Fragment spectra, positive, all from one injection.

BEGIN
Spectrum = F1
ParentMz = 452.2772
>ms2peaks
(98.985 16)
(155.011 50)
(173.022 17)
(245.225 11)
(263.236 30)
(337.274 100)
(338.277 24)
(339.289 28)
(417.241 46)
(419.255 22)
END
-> Best ion formula, uncertain: C21H43NO7P+. Observed at 3.9 min. Energy setting: 20.
Annotated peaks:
  417.241 C21H38O6P+ (loss of H2O + NH3)
  263.236 C18H31O+
  245.225 C18H29+
  155.011 C3H8O5P+
  98.985 H4O4P+

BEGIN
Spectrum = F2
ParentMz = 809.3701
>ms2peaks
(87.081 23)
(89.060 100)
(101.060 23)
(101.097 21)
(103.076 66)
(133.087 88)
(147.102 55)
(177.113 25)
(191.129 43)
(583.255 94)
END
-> Fragments with one fitting formula: 89.060 C4H9O2+. Often a marker: 89.060 (polyethylene glycol unit); isomers are possible. The spectrum may be mixed. Observed at 3.8 min. Energy setting: 20.

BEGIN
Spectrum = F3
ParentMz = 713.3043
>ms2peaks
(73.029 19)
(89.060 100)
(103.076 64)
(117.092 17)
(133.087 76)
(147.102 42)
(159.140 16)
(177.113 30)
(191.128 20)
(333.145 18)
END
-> Formula candidates: C34H49O16+ 0.22. Fragments with one fitting formula: 89.060 C4H9O2+, 73.029 C3H5O2+. Often a marker: 89.060 (polyethylene glycol unit); isomers are possible. The spectrum may be mixed. Observed at 3.8 min. Energy setting: 20.

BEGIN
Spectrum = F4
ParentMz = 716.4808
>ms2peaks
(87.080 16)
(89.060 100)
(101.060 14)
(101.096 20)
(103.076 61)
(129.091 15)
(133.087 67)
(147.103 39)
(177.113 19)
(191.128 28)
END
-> Fragments with one fitting formula: 89.060 C4H9O2+. Often a marker: 89.060 (polyethylene glycol unit); isomers are possible. Observed at 4.1 min. Energy setting: 20.

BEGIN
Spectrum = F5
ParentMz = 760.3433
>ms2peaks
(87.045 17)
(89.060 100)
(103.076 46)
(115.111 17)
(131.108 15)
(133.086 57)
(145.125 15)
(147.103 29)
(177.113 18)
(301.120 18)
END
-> Fragments with one fitting formula: 145.125 C8H17O2+, 89.060 C4H9O2+, 87.045 C4H7O2+. Often a marker: 89.060 (polyethylene glycol unit); isomers are possible. The spectrum may be mixed. Observed at 3.8 min. Energy setting: 20.

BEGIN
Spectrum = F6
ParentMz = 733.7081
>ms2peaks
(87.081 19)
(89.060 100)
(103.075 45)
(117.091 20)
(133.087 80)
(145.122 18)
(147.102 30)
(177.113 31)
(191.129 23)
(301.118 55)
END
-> Fragments with one fitting formula: 89.060 C4H9O2+. Often a marker: 89.060 (polyethylene glycol unit); isomers are possible. The spectrum may be mixed. Observed at 4.1 min. Energy setting: 20.

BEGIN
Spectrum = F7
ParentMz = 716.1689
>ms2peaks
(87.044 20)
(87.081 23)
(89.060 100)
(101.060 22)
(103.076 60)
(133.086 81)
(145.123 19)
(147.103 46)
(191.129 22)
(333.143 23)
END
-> Formula candidates: C29H34NO20+ 0.52. Assuming C29H34NO20+: fragment formulas: 191.129 C9H19O4+, 147.103 C7H15O3+, 145.123 C8H17O2+, 133.086 C6H13O3+, 103.076 C5H11O2+, 101.060 C5H9O2+, 89.060 C4H9O2+, 87.081 C5H11O+, 87.044 C4H7O2+. The spectrum may be mixed. Observed at 3.7 min. Energy setting: 20.

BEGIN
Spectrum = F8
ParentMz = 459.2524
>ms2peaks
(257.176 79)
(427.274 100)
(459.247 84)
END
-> Best ion formula, uncertain: C21H41NaO7P+. This ion alone may not settle the call. Observed at 3.8 min. Energy setting: 20.

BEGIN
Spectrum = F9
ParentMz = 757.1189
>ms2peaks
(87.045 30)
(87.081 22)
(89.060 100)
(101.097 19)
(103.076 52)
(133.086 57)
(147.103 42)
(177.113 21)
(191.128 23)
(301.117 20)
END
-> Formula candidates: C34H29O20+ 0.22. Fragments with one fitting formula: 89.060 C4H9O2+, 87.045 C4H7O2+. Often a marker: 89.060 (polyethylene glycol unit); isomers are possible. The spectrum may be mixed. Observed at 3.8 min. Energy setting: 20.

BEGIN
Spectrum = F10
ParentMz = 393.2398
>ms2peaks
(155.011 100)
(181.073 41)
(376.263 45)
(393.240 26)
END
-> Ion formula C19H38O6P+; adduct and structure open. A better scan would help confirm this. Observed at 3.9 min. Energy setting: 20.
Chance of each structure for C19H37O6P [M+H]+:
  CPA(16:0/0:0), CCCCCCCCCCCCCCCC(=O)OCC1COP(=O)(O)O1 (0.44)
  something else (0.56)
Annotated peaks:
  393.240 C19H38O6P+ precursor
  155.011 C3H8O5P+

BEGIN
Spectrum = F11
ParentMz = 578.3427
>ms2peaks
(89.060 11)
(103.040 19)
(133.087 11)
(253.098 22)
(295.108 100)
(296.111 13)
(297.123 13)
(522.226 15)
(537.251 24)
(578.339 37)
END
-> Formula candidates: C28H53NO9P+ 0.17; C30H48N3O8+ 0.15. Fragments with one fitting formula: 89.060 C4H9O2+. Observed at 4.0 min. Energy setting: 20.

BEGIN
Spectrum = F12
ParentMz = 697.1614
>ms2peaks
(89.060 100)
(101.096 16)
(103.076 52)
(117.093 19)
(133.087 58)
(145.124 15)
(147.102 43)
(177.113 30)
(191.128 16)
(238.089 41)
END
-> Formula candidates: C34H33O14S+ 0.14. Fragments with one fitting formula: 145.124 C8H17O2+, 117.093 C6H13O2+, 89.060 C4H9O2+. Often a marker: 89.060 (polyethylene glycol unit); isomers are possible. The spectrum may be mixed. Observed at 3.8 min. Energy setting: 20.

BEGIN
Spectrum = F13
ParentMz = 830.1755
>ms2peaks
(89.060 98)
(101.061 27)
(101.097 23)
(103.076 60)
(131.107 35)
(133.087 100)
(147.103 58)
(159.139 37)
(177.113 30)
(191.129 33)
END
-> Fragments with one fitting formula: 89.060 C4H9O2+. Often a marker: 89.060 (polyethylene glycol unit); isomers are possible. The spectrum may be mixed. Observed at 4.1 min. Energy setting: 20.

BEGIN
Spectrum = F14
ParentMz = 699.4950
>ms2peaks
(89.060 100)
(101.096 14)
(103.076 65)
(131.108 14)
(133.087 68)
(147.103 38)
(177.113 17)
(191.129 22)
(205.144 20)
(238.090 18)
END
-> Formula candidates: C39H72O8P+ 0.25. Fragments with one fitting formula: 89.060 C4H9O2+. Often a marker: 89.060 (polyethylene glycol unit); isomers are possible. The spectrum may be mixed. Observed at 3.9 min. Energy setting: 20.

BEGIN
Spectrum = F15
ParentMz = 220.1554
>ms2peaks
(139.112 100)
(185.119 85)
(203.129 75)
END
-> C10H22NO4+; most likely C10H18O4 as [M+NH4]+. No structure assigned. Observed at 3.9 min. Energy setting: 20.
Chance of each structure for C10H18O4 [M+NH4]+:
  Sebacic acid, O=C(O)CCCCCCCCC(=O)O (0.10)
  something else (0.90)
Annotated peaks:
  203.129 C10H19O4+ (loss of NH3)
  185.119 C10H17O3+ (loss of H2O + NH3)
  139.112 C9H15O+ (loss of CH7NO3)

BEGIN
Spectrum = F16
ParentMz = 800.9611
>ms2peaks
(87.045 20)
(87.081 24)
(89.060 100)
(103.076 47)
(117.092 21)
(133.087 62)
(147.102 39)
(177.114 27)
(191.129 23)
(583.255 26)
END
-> Fragments with one fitting formula: 89.060 C4H9O2+, 87.045 C4H7O2+. Often a marker: 89.060 (polyethylene glycol unit); isomers are possible. The spectrum may be mixed. Observed at 3.8 min. Energy setting: 20.

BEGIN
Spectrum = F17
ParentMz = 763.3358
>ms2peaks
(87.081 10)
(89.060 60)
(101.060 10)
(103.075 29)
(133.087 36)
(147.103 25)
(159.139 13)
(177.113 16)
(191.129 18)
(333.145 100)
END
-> Fragments with one fitting formula: 89.060 C4H9O2+. Often a marker: 89.060 (polyethylene glycol unit); isomers are possible. The spectrum may be mixed. Observed at 3.8 min. Energy setting: 20.

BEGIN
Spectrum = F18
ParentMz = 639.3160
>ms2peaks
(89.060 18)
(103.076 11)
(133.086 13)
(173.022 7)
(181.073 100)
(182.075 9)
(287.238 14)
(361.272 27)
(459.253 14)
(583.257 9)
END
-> Formula candidates: C34H48NaO10+ 0.09. Precursor loses C6H12O6 to 459.253. Fragments with one fitting formula: 89.060 C4H9O2+. Often a marker: 89.060 (polyethylene glycol unit); isomers are possible. Observed at 4.0 min. Energy setting: 20.

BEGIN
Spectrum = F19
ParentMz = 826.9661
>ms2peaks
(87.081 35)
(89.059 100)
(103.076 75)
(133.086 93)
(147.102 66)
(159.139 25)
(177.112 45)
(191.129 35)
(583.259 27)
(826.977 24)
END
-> Fragments with one fitting formula: 89.059 C4H9O2+. Often a marker: 89.059 (polyethylene glycol unit); isomers are possible. The spectrum may be mixed. Observed at 4.1 min. Energy setting: 20.

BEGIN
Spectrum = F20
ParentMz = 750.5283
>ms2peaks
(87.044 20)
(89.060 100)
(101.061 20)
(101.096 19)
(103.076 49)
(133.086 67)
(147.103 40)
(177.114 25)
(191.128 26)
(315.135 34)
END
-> Formula candidates: C39H77NO10P+ 0.27. Fragments with one fitting formula: 89.060 C4H9O2+, 87.044 C4H7O2+. Often a marker: 89.060 (polyethylene glycol unit); isomers are possible. The spectrum may be mixed. Observed at 3.8 min. Energy setting: 20.

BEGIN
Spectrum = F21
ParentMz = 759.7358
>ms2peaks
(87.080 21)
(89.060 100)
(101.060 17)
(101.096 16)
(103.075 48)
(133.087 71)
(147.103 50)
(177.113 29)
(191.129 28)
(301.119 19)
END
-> Fragments with one fitting formula: 89.060 C4H9O2+. Often a marker: 89.060 (polyethylene glycol unit); isomers are possible. The spectrum may be mixed. Observed at 3.9 min. Energy setting: 20.

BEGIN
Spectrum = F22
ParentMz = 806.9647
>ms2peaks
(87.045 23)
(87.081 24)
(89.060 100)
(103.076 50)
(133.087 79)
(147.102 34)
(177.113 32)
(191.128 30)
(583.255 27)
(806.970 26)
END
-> Fragments with one fitting formula: 89.060 C4H9O2+, 87.045 C4H7O2+. Often a marker: 89.060 (polyethylene glycol unit); isomers are possible. The spectrum may be mixed. Observed at 4.0 min. Energy setting: 20.

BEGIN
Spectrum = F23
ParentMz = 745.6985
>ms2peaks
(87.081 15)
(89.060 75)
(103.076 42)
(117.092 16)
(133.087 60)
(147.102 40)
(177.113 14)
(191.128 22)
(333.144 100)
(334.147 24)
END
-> Fragments with one fitting formula: 89.060 C4H9O2+. Often a marker: 89.060 (polyethylene glycol unit); isomers are possible. The spectrum may be mixed. Observed at 4.0 min. Energy setting: 20.

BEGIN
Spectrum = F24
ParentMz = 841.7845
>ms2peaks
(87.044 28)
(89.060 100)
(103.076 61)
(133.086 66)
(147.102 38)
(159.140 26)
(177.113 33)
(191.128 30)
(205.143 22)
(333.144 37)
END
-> Fragments with one fitting formula: 159.140 C9H19O2+, 89.060 C4H9O2+, 87.044 C4H7O2+. Often a marker: 89.060 (polyethylene glycol unit); isomers are possible. The spectrum may be mixed. Observed at 4.1 min. Energy setting: 20.

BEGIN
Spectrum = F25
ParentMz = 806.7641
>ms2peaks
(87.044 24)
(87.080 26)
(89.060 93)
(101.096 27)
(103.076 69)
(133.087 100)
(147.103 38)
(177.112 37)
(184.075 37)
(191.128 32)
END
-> Fragments with one fitting formula: 89.060 C4H9O2+, 87.044 C4H7O2+. Often a marker: 89.060 (polyethylene glycol unit); isomers are possible. The spectrum may be mixed. Observed at 4.1 min. Energy setting: 20.

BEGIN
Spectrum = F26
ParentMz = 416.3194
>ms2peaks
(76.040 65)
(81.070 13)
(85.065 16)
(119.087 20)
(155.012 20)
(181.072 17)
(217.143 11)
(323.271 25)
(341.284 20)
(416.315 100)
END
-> Ion formula C26H42NO3+; adduct and structure open. Likely class: Steroids and steroid derivatives. Observed at 3.9 min. Energy setting: 20.
Chance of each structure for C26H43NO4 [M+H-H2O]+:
  Glycolithocholic acid, CC(CCC(=O)NCC(=O)O)C1CCC2C3CCC4CC(O)CCC4(C)C3CCC12C (0.30)
  something else (0.70)
Annotated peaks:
  416.315 C26H42NO3+ precursor
  341.284 C24H37O+ (loss of C2H5NO2)
  323.271 C24H35+ (loss of C2H7NO3)
  119.087 C9H11+
  85.065 C5H9O+
  81.070 C6H9+
  76.040 C2H6NO2+

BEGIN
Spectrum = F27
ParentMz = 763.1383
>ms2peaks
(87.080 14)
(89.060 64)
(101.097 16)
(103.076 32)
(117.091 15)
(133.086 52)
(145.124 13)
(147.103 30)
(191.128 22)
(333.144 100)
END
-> Fragments with one fitting formula: 89.060 C4H9O2+. Often a marker: 89.060 (polyethylene glycol unit); isomers are possible. The spectrum may be mixed. Observed at 3.9 min. Energy setting: 20.

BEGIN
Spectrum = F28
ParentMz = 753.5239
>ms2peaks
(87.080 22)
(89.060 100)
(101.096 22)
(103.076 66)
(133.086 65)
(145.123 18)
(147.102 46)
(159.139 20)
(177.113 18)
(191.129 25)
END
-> Fragments with one fitting formula: 89.060 C4H9O2+. Often a marker: 89.060 (polyethylene glycol unit); isomers are possible. The spectrum may be mixed. Observed at 3.9 min. Energy setting: 20.

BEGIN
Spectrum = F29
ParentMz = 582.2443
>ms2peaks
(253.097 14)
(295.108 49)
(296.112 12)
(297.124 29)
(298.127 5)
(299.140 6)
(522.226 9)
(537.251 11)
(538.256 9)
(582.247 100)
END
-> Precursor loses CO2 to 538.256, C2H4O2 to 522.226. Observed at 3.9 min. Energy setting: 20.

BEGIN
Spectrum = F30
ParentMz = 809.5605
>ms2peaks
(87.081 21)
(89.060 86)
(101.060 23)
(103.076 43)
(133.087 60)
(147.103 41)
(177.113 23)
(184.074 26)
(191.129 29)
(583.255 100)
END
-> Fragments with one fitting formula: 89.060 C4H9O2+. Often a marker: 89.060 (polyethylene glycol unit); isomers are possible. The spectrum may be mixed. Observed at 4.0 min. Energy setting: 20.

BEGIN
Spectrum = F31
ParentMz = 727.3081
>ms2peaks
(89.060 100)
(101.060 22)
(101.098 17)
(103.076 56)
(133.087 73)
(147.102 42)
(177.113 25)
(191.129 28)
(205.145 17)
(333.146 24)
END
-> Formula candidates: C31H51O19+ 0.11. Fragments with one fitting formula: 89.060 C4H9O2+. Often a marker: 89.060 (polyethylene glycol unit); isomers are possible. The spectrum may be mixed. Observed at 3.8 min. Energy setting: 20.

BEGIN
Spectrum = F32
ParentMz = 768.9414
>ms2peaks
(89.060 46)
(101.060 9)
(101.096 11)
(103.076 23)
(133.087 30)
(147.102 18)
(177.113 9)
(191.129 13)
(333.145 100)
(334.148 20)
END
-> Fragments with one fitting formula: 89.060 C4H9O2+. Often a marker: 89.060 (polyethylene glycol unit); isomers are possible. The spectrum may be mixed. Observed at 4.2 min. Energy setting: 20.

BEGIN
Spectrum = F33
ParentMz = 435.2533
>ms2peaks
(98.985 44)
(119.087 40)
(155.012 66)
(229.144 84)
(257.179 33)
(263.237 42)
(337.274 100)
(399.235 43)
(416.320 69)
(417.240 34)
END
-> A weak lead: LPA 18:2, C21H39O7P, [M+H]+. Observed at 4.0 min. Energy setting: 20.
Annotated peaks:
  417.240 C21H38O6P+ (loss of H2O)
  337.274 C21H37O3+ (loss of H3PO4)
  263.237 C18H31O+
  229.144 C12H21O4+
  119.087 C9H11+
  98.985 H4O4P+

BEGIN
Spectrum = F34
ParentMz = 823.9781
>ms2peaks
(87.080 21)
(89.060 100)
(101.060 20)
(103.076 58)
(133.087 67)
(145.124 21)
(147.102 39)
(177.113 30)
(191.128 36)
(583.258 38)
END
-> Fragments with one fitting formula: 89.060 C4H9O2+. Often a marker: 89.060 (polyethylene glycol unit); isomers are possible. The spectrum may be mixed. Observed at 4.1 min. Energy setting: 20.

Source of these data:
Sample origin: Homo sapiens
Mass spectrometer: Bruker Impact II QqTOF
Method: HILIC; SeQuant ZIC-pHILIC Column; Bruker Impact II QqTOF
Material: serum
Clinical group: compensated NAFLD-related cirrhosis
Sample: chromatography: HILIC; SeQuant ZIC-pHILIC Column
Study: Cirrhosis-related metabolomics study
